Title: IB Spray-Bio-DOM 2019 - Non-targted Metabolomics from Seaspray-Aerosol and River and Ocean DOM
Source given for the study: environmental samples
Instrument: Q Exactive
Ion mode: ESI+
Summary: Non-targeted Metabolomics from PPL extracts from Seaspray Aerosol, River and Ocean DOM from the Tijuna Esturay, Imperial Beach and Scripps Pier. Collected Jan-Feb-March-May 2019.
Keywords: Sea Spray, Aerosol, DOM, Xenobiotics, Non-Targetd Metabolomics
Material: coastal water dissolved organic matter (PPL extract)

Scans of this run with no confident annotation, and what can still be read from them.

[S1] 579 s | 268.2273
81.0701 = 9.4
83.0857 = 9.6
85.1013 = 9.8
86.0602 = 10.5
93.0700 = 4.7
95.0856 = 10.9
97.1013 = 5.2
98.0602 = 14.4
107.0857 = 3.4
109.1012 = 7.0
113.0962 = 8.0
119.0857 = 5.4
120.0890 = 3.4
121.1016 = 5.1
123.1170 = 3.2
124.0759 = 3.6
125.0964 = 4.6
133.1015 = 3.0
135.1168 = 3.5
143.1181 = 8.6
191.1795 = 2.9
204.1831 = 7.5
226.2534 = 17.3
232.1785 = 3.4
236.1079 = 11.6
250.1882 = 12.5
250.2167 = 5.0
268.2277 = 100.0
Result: Ion formula probably C16H30NO2+. Estimated probability 0.84.
Fragment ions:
268.2277 precursor
250.2167 C16H28NO+ loss of H2O
191.1795 C14H23+ loss of C2H7NO2
135.1168 C10H15+ loss of C6H15NO2
125.0964 C8H13O+ loss of C8H17NO
123.1170 C9H15+ loss of C7H15NO2
121.1016 C9H13+ loss of C7H17NO2
119.0857 C9H11+ loss of C7H19NO2
113.0962 C7H13O+ loss of C9H17NO
109.1012 C8H13+ loss of C8H17NO2
107.0857 C8H11+ loss of C8H19NO2
97.1013 C7H13+ loss of C9H17NO2
95.0856 C7H11+ loss of C9H19NO2
93.0700 C7H9+ loss of C9H21NO2
85.1013 C6H13+ loss of C10H17NO2
83.0857 C6H11+ loss of C10H19NO2
81.0701 C6H9+ loss of C10H21NO2

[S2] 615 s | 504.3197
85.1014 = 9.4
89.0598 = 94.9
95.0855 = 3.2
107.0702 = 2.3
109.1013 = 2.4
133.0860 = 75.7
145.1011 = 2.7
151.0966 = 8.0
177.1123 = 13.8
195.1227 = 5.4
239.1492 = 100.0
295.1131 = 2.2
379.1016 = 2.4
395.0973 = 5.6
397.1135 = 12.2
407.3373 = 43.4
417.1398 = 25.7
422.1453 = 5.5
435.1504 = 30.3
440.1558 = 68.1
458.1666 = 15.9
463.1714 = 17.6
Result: [M+NH4]+ of C22H46O9S; a weak lead is C12-alkyl-5-ethoxy-sulfate, CCCCCCCCCCCCOCCOCCOCCOCCOCCOS(=O)(=O)O or something close to it. Likely class: Organic sulfuric acids and derivatives. A better scan would help confirm this. Estimated probability 0.67.
Ranked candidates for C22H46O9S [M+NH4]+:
C12-alkyl-5-ethoxy-sulfate, CCCCCCCCCCCCOCCOCCOCCOCCOCCOS(=O)(=O)O 0.67
something else 0.33
Fragment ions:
407.3373 C22H47O6+ loss of H3NO3S
239.1492 C10H23O6+
195.1227 C8H19O5+
177.1123 C8H17O4+
151.0966 C6H15O4+
89.0598 C4H9O2+
85.1014 C6H13+

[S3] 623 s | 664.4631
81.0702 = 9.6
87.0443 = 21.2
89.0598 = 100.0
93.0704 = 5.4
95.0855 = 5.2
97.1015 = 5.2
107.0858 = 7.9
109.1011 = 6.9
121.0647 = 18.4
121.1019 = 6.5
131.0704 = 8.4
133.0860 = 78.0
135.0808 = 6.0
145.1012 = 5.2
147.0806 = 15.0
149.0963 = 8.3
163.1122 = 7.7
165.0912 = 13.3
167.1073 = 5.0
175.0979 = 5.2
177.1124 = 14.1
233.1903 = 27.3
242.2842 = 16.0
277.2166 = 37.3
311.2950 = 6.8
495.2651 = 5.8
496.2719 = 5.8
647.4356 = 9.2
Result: Ion C34H66NO11+, likely [M+NH4]+ of C34H62O11; structure open. Estimated probability 0.78.
Ranked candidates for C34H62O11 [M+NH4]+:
Oxtoxynol-10, CC(C)(C)CC(C)(C)c1ccc(OCCOCCOCCOCCOCCOCCOCCOCCOCCOCCO)cc1 0.28
CCCCCCCCc1ccc(OCCOCCOCCOCCOCCOCCOCCOCCOCCOCCO)cc1 0.10
something else 0.62
Fragment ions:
647.4356 C34H63O11+ loss of NH3
311.2950 C20H39O2+
277.2166 C18H29O2+
242.2842 C16H36N+
233.1903 C16H25O+
177.1124 C8H17O4+
167.1073 C10H15O2+
165.0912 C10H13O2+
163.1122 C11H15O+
149.0963 C10H13O+
147.0806 C10H11O+
145.1012 C11H13+
135.0808 C9H11O+
131.0704 C6H11O3+
121.1019 C9H13+
121.0647 C8H9O+
109.1011 C8H13+
107.0858 C8H11+
97.1015 C7H13+
95.0855 C7H11+
93.0704 C7H9+
89.0598 C4H9O2+
87.0443 C4H7O2+
81.0702 C6H9+

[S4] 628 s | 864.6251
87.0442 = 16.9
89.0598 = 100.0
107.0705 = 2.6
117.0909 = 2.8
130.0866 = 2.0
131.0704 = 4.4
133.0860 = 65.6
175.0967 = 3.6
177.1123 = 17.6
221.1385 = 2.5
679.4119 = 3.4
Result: Ion formula probably C42H90NO16+. Estimated probability 0.67.
Ranked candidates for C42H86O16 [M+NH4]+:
CCCCCCCCCCCCOCCOCCOCCOCCOCCOCCOCCOCCOCCOCCOCCOCCOCCOCCOCCO 0.43
something else 0.57
Fragment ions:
177.1123 C8H17O4+
131.0704 C6H11O3+
89.0598 C4H9O2+
87.0442 C4H7O2+

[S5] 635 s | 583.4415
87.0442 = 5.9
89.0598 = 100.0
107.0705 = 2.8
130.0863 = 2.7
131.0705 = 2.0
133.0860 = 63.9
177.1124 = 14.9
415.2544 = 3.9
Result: [M+H]+ of C30H62O10; probably Polidocanol, CCCCCCCCCCCCOCCOCCOCCOCCOCCOCCOCCOCCOCCO or a near isomer. Likely class: Organooxygen compounds. Estimated probability 0.81.
Ranked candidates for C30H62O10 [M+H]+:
Polidocanol, CCCCCCCCCCCCOCCOCCOCCOCCOCCOCCOCCOCCOCCO 0.81
something else 0.19
Fragment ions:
177.1124 C8H17O4+
89.0598 C4H9O2+
87.0442 C4H7O2+

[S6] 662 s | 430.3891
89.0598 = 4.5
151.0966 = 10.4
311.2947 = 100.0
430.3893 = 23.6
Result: Ion formula C25H52NO4+; adduct and structure open. A better scan would help confirm this. Estimated probability 0.91.
Fragment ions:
430.3893 precursor
311.2947 C20H39O2+ loss of C5H13NO2
151.0966 C6H15O4+

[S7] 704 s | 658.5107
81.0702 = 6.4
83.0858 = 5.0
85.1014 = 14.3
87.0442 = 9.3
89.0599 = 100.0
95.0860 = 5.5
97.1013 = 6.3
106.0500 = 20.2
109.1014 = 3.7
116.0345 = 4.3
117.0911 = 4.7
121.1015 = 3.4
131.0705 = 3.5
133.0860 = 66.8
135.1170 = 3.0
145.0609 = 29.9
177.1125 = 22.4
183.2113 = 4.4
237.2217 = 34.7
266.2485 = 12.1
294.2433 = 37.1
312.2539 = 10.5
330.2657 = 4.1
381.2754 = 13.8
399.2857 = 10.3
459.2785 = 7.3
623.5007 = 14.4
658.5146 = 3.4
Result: Ion formula probably C33H72NO11+. Likely class: Organooxygen compounds. Estimated probability 0.75.
Fragment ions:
658.5146 precursor
312.2539 C18H34NO3+
294.2433 C18H32NO2+
266.2485 C17H32NO+
237.2217 C16H29O+
183.2113 C13H27+
177.1125 C8H17O4+
117.0911 C6H13O2+
97.1013 C7H13+
95.0860 C7H11+
89.0599 C4H9O2+
87.0442 C4H7O2+
85.1014 C6H13+
83.0858 C6H11+
81.0702 C6H9+

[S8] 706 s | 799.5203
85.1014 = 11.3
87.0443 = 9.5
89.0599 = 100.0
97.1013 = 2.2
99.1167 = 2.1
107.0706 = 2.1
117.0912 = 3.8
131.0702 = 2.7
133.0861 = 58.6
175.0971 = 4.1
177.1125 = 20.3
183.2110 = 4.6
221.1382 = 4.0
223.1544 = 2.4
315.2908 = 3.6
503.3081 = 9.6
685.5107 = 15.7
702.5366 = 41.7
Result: Low-mass fragments fit 89.0599 C4H9O2+, 87.0443 C4H7O2+, 85.1014 C6H13+. Possible markers: 89.0599 (polyethylene glycol unit). Formula: undetermined. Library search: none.

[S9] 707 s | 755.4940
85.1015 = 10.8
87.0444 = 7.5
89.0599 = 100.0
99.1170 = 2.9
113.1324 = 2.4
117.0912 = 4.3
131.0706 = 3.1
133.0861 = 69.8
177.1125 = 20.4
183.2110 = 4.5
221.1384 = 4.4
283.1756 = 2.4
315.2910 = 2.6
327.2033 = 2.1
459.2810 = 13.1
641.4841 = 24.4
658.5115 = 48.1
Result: Ion formula probably C33H75N2O14S+. This ion alone may not settle the call. Estimated probability 0.75.
Fragment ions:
459.2810 C20H43O11+
221.1384 C10H21O5+
183.2110 C13H27+
177.1125 C8H17O4+
117.0912 C6H13O2+
89.0599 C4H9O2+
87.0444 C4H7O2+
85.1015 C6H13+

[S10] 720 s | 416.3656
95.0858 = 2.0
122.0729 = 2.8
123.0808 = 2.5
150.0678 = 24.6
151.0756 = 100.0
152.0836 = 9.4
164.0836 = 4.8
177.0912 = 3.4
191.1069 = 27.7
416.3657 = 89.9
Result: Low-mass fragments fit 151.0756 C9H11O2+. Ranked ion formulas (unconfirmed): C24H51NO2P+ (score 0.30, explains 93%). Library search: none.

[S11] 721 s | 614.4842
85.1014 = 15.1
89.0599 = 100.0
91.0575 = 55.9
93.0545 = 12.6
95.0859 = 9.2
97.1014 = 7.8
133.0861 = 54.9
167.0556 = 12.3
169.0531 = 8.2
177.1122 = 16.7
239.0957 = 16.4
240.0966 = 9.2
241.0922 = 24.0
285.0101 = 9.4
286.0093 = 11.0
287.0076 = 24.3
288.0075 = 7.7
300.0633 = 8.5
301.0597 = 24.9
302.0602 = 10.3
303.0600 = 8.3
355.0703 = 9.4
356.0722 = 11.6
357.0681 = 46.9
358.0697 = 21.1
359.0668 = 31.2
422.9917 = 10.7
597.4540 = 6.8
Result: Ion C31H68NO10+, likely [M+NH4]+ of C31H64O10; structure open.

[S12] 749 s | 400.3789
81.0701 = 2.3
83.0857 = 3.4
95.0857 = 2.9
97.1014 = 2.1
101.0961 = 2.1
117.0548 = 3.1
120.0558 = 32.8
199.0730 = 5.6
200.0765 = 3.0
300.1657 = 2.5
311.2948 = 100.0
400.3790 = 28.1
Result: Ion C24H50NO3+, likely [M]+ of C24H50NO3; structure open. Estimated probability 0.73.
Ranked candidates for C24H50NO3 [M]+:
2-hydroxyethyl-dimethyl-(2-octadecanoyloxyethyl)azanium, CCCCCCCCCCCCCCCCCC(=O)OCC[N+](C)(C)CCO 0.40
something else 0.60
Fragment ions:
400.3790 precursor
311.2948 C20H39O2+ loss of C4H11NO
